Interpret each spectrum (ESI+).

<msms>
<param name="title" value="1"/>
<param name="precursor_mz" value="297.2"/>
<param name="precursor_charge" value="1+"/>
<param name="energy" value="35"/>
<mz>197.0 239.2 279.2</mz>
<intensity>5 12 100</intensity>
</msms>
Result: The ion is C18H33O3+. This scan alone may not settle the call. Confidence 0.97. RT 94.8 min.

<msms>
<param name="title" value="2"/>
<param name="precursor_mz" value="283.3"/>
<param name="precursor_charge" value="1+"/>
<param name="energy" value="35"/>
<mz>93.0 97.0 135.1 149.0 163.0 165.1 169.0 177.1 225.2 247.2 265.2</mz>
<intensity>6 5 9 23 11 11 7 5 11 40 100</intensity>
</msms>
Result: Best ion formula, uncertain: C18H35O2+. This scan alone may not settle the call. RT 95.7 min.

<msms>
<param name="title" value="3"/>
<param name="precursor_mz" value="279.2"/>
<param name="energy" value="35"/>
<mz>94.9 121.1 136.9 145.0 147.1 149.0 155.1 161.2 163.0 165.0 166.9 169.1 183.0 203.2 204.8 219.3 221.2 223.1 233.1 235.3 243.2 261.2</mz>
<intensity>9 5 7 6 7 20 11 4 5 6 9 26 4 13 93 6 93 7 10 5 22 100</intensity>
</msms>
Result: Best ion formula, uncertain: C18H31O2+. Confidence 0.52. RT 93.1 min.
Candidates for C18H30O2 [M+H]+, with the chance of each: CC(=O)C=CC1C(C)(O)CCC2C(C)(C)CCCC21C: 30%; not listed: 70%

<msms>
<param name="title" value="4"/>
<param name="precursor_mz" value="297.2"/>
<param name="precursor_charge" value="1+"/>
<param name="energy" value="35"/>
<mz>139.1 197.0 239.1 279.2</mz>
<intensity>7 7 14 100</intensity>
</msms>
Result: The ion is C18H33O3+. This scan alone may not settle the call. RT 93.9 min.

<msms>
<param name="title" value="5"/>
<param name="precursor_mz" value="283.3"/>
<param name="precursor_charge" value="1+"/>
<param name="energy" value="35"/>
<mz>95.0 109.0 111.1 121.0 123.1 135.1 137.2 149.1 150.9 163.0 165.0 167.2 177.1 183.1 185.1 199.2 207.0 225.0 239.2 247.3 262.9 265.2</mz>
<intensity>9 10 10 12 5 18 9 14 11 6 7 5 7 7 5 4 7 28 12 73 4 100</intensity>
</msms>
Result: Best ion formula, uncertain: C18H35O2+. This scan alone may not settle the call. RT 95.3 min.

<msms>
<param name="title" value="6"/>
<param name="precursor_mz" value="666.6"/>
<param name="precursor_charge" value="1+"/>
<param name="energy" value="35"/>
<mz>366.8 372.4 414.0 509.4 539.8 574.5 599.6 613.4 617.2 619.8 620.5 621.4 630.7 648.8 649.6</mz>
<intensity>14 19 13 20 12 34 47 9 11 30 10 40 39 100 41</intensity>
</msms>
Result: Likely inorganic or metal-containing ion. Confidence 0.65. RT 95.7 min.

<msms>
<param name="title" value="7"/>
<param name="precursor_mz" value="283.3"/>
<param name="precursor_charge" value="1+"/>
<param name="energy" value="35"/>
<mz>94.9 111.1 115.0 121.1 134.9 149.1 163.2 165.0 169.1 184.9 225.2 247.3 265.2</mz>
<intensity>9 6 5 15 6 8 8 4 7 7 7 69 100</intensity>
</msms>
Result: Best ion formula, uncertain: C18H35O2+. This scan alone may not settle the call. RT 94.5 min.

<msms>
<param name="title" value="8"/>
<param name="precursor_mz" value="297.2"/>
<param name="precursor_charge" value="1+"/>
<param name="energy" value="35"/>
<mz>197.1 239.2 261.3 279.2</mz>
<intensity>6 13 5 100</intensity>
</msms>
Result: Best ion formula, uncertain: C18H33O3+. This scan alone may not settle the call. RT 96.4 min.

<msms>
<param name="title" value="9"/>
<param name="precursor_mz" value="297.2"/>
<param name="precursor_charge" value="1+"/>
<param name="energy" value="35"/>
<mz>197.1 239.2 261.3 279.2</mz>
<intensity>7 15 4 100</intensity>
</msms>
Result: Best ion formula, uncertain: C18H33O3+. This scan alone may not settle the call. Confidence 0.77. RT 95.6 min.

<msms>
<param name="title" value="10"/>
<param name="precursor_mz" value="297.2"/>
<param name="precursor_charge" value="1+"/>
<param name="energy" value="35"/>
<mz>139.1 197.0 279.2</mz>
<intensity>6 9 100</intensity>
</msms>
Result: Best ion formula, uncertain: C18H33O3+. Confidence 0.79. RT 96.0 min.

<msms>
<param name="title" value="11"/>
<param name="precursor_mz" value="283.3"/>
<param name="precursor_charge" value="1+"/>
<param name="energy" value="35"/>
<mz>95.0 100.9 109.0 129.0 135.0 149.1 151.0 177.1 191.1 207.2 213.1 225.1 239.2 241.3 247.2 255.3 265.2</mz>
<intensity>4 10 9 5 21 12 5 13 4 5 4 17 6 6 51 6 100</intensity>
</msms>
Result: Best ion formula, uncertain: C18H35O2+. This scan alone may not settle the call. RT 92.3 min.

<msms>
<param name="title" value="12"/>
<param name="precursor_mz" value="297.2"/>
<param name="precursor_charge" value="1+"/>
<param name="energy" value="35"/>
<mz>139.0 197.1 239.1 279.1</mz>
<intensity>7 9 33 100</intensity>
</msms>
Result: Best ion formula, uncertain: C18H33O3+. This scan alone may not settle the call. RT 97.2 min.

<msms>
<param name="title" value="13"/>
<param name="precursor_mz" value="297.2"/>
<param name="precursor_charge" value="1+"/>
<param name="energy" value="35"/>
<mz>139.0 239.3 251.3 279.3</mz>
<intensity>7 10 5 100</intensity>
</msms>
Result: Best ion formula, uncertain: C18H33O3+. This scan alone may not settle the call. RT 93.5 min.

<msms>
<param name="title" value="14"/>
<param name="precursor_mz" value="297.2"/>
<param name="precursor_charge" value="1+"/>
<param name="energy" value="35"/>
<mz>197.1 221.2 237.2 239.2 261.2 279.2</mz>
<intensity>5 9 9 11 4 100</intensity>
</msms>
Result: The ion is C18H33O3+. This scan alone may not settle the call. RT 91.3 min.

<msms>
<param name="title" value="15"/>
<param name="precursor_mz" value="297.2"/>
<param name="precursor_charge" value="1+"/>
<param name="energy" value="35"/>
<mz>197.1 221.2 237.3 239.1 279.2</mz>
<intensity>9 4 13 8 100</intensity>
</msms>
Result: Best ion formula, uncertain: C18H33O3+. This scan alone may not settle the call. RT 92.2 min.

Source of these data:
MS platform: LTQ-FT (Thermo Fisher Scientific)
Sample: blank injection
Study: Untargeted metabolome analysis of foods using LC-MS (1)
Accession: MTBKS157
